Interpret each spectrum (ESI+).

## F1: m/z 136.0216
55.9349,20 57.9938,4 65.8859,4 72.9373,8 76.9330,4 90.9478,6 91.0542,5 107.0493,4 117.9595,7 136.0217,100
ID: Reads as inorganic or metal-containing ion. Observed at 564 s.

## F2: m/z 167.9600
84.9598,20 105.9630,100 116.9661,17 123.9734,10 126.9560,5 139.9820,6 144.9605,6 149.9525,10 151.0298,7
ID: Reads as inorganic or metal-containing ion. Observed at 569 s.

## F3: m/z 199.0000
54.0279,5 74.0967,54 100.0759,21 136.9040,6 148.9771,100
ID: Reads as inorganic or metal-containing ion. Observed at 570 s.

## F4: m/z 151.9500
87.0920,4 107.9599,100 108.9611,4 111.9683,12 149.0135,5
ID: Reads as inorganic or metal-containing ion. Observed at 585 s.

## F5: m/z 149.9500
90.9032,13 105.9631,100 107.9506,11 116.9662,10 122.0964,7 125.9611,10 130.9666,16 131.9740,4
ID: Reads as inorganic or metal-containing ion. Observed at 592 s.

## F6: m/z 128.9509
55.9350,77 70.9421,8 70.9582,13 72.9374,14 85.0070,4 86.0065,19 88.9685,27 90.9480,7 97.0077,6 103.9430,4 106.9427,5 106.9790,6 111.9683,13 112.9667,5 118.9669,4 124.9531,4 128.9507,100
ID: Reads as inorganic or metal-containing ion. Observed at 599 s.

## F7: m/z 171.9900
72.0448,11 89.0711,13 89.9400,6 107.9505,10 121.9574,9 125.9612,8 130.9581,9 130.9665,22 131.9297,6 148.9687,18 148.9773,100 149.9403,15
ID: Reads as inorganic or metal-containing ion. Observed at 603 s.

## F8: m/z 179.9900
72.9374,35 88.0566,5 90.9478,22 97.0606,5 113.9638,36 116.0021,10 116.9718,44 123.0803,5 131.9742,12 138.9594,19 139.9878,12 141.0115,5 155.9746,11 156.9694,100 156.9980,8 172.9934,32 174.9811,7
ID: Reads as inorganic or metal-containing ion. Observed at 608 s.

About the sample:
Instrument: Q Exactive
Method: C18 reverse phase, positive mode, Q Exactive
Run type: blank
Dataset: ONR Primary - Stool
Tags: GNPS, stool, sleep, metabolomics
